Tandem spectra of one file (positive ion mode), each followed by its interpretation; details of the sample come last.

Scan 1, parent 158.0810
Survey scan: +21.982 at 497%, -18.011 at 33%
70.065; 23 C4H8N+ (loss of C3H4O3) | 98.060; 100 C5H8NO+ (loss of C2H4O2) | 100.075; 11 C5H10NO+ (loss of C2H2O2) | 112.021; 14 | 113.030; 36
140.071; 26 C7H10NO2+ (loss of H2O)
Result: C7H12NO3+; most likely C7H11NO3 as [M+H]+. No structure assigned. Retention time: 322 s. Collision energy 20.

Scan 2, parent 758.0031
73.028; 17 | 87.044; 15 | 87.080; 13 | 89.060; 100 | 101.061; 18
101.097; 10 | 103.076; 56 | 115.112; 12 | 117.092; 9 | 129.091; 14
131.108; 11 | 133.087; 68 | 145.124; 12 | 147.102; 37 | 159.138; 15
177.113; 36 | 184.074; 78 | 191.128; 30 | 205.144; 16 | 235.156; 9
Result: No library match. No formula scored well. Fragments with one fitting formula: 89.060 C4H9O2+, 87.044 C4H7O2+, 73.028 C3H5O2+. Possible markers: 89.060 (polyethylene glycol unit). The spectrum may be mixed. Retention time: 323 s. Collision energy 20.

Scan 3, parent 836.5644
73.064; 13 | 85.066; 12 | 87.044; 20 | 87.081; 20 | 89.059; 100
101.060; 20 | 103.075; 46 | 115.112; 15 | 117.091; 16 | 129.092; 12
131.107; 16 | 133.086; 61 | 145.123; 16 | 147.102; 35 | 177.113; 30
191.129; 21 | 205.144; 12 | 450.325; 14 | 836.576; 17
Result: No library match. No formula scored well. Fragments with one fitting formula: 89.059 C4H9O2+, 87.044 C4H7O2+. Possible markers: 89.059 (polyethylene glycol unit). The spectrum may be mixed. Retention time: 324 s. Collision energy 20.

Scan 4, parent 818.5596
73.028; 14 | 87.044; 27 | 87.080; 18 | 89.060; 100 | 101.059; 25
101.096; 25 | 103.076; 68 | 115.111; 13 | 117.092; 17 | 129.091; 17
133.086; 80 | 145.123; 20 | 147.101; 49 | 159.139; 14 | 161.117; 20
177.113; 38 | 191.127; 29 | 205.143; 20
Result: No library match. No formula scored well. Fragments with one fitting formula: 89.060 C4H9O2+, 87.044 C4H7O2+, 73.028 C3H5O2+. Possible markers: 89.060 (polyethylene glycol unit). The spectrum may be mixed. Retention time: 324 s. Collision energy 20.

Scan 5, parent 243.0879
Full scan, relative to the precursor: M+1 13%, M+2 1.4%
69.070; 6 | 84.044; 10 C4H6NO+ | 114.092; 6 | 129.066; 8 | 130.050; 52
147.077; 12 | 183.067; 86 C10H7N4+ (loss of C2H4O2) | 184.070; 8 | 197.082; 11 C11H9N4+ (loss of CH2O2) | 225.077; 88 C12H9N4O+ (loss of H2O)
226.081; 11 | 243.088; 100 C12H11N4O2+ (precursor)
Result: Tentatively 3-([1,2,4]triazolo[3,4-a]phthalazin-3-yl)propanoic acid, O=C(O)CCc1nnc2c3ccccc3cnn12 (C12H10N4O2, [M+H]+). A better scan would help confirm this. Retention time: 324 s. Collision energy 20.
Possible structures for C12H10N4O2 [M+H]+ (probability): 3-([1,2,4]triazolo[3,4-a]phthalazin-3-yl)propanoic acid, O=C(O)CCc1nnc2c3ccccc3cnn12 (0.51) | O=C(O)CCN1N=Cc2cccc3cnnc1c23 (0.10) | 3-([1,2,4]triazolo[1,5-c]quinazolin-2-yl)propanoic acid, O=C(O)CCc1nc2c3ccccc3ncn2n1 (0.05) | other (0.34)

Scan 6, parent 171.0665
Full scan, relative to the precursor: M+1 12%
117.045; 12 C7H5N2+ (loss of C2H2N2) | 129.046; 16 C8H5N2+ (loss of CH2N2) | 171.067; 100 C9H7N4+ (precursor)
Result: C9H7N4+; most likely C9H6N4 as [M+H]+. No structure assigned. A better scan would help confirm this. Retention time: 325 s. Collision energy 20.
Possible structures for C9H6N4 [M+H]+ (probability): [1,2,4]triazolo[3,4-a]phthalazine, c1ccc2c(c1)cnn1cnnc21 (0.18) | 3-(1,2,4-triazol-4-yl)benzonitrile, N#Cc1cccc(-n2cnnc2)c1 (0.04) | other (0.78)

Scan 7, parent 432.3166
76.039; 17 C2H6NO2+ | 119.087; 17 C9H11+ | 158.082; 10 C7H12NO3+ | 161.132; 12 C12H17+ | 190.051; 18 C10H8NO3+
321.255; 12 C24H33+ | 339.271; 18 C24H35O+ (loss of C2H7NO3) | 340.274; 9 | 414.302; 100 C26H40NO3+ (loss of H2O) | 415.304; 37
432.313; 28 C26H42NO4+ (precursor)
Result: Tentatively Glycoursodeoxycholic acid, CC(CCC(=O)NCC(=O)O)C1CCC2C3C(O)CC4CC(O)CCC4(C)C3CCC12C or a related isomer (C26H43NO5, [M+H-H2O]+). This ion alone may not settle the call. Retention time: 326 s. Collision energy 20.

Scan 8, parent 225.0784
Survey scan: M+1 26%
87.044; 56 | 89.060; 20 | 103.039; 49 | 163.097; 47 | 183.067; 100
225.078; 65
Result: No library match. Ranked ion formulas (unconfirmed): C11H13O5+ 0.10. Neutral losses: C2H2O to 183.067. Fragments with one fitting formula: 103.039 C4H7O3+, 89.060 C4H9O2+, 87.044 C4H7O2+. Possible markers: 89.060 (polyethylene glycol unit). Retention time: 327 s. Collision energy 20.

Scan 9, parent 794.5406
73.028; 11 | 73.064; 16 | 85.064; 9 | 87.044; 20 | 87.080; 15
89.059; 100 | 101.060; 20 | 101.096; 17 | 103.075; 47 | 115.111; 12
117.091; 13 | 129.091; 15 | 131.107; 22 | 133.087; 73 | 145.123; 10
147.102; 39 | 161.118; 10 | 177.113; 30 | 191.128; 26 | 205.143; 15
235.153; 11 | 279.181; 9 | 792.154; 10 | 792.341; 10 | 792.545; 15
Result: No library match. No formula scored well. Fragments with one fitting formula: 89.059 C4H9O2+, 87.044 C4H7O2+, 73.028 C3H5O2+. Possible markers: 89.059 (polyethylene glycol unit). The spectrum may be mixed. Retention time: 327 s. Collision energy 20.

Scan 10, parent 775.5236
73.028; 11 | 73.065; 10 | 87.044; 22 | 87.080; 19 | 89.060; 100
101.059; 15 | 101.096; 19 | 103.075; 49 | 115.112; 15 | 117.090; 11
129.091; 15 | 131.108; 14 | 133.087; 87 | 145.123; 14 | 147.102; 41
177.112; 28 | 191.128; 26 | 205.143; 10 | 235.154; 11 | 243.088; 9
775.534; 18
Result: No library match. No formula scored well. Fragments with one fitting formula: 89.060 C4H9O2+, 87.044 C4H7O2+, 73.028 C3H5O2+. Possible markers: 89.060 (polyethylene glycol unit). The spectrum may be mixed. Retention time: 327 s. Collision energy 20.

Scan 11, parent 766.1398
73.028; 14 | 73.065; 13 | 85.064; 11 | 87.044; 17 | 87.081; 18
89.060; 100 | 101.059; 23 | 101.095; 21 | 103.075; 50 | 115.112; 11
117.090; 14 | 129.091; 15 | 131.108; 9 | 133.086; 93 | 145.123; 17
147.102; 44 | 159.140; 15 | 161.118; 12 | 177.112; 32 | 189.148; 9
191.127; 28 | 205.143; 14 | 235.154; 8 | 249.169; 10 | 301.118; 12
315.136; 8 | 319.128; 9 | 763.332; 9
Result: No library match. No formula scored well. Fragments with one fitting formula: 159.140 C9H19O2+, 89.060 C4H9O2+, 87.044 C4H7O2+, 73.028 C3H5O2+. Possible markers: 89.060 (polyethylene glycol unit). The spectrum may be mixed. Retention time: 330 s. Collision energy 20.

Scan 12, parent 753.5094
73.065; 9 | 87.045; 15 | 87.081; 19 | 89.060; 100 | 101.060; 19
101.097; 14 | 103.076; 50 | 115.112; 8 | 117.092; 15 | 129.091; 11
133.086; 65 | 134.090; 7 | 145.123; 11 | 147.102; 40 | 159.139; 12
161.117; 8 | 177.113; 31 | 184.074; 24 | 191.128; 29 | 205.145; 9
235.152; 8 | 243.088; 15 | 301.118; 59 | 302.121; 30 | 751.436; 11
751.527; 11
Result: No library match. Ranked ion formulas (unconfirmed): C42H74O9P+ 0.09. Fragments with one fitting formula: 89.060 C4H9O2+, 87.045 C4H7O2+. Possible markers: 89.060 (polyethylene glycol unit). The spectrum may be mixed. Retention time: 330 s. Collision energy 20.

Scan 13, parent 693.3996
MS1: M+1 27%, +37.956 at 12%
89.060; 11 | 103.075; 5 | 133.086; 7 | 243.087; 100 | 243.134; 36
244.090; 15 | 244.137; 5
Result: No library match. No formula scored well. Fragments with one fitting formula: 89.060 C4H9O2+. Retention time: 332 s. Collision energy 20.

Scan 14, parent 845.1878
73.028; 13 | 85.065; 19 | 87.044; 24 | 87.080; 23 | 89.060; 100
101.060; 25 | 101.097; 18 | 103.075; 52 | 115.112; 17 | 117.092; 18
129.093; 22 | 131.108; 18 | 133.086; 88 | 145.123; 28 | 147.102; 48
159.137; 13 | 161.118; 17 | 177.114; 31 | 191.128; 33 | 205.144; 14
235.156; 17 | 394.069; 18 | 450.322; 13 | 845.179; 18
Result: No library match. No formula scored well. Fragments with one fitting formula: 89.060 C4H9O2+, 87.044 C4H7O2+, 73.028 C3H5O2+. Possible markers: 89.060 (polyethylene glycol unit). The spectrum may be mixed. Retention time: 333 s. Collision energy 20.

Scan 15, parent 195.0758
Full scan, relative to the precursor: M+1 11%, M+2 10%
65.039; 4 C5H5+ | 92.049; 22 C6H6N+ (*c1ccc(N)cc1) | 120.045; 100 C7H6NO+ (*C(=O)c1ccc(N)cc1) | 121.048; 8
Result: [M+H]+ of C9H10N2O3, probably 4-Aminohippuric acid, Nc1ccc(C(=O)NCC(=O)O)cc1. Retention time: 335 s. Collision energy 20.
Possible structures for C9H10N2O3 [M+H]+ (probability): 4-Aminohippuric acid, Nc1ccc(C(=O)NCC(=O)O)cc1 (0.81) | other (0.19)

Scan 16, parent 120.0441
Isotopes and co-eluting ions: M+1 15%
65.038; 100 C5H5+ (loss of C2HNO) | 92.050; 90 C6H6N+ (loss of CO) | 120.045; 50 C7H6NO+ (precursor)
Result: The ion is C7H6NO+. May be an in-source fragment. Retention time: 336 s. Collision energy 20.

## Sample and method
Organism: Homo sapiens
Acquired on: Bruker Impact II QqTOF
Study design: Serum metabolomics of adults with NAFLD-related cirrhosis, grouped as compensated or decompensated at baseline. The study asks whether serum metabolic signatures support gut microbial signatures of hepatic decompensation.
Sample metadata: material: serum; method: HILIC; SeQuant ZIC-pHILIC Column; Bruker Impact II QqTOF; clinical group: decompensated NAFLD-related cirrhosis; chromatography: HILIC; SeQuant ZIC-pHILIC Column
Dataset: Cirrhosis-related metabolomics study
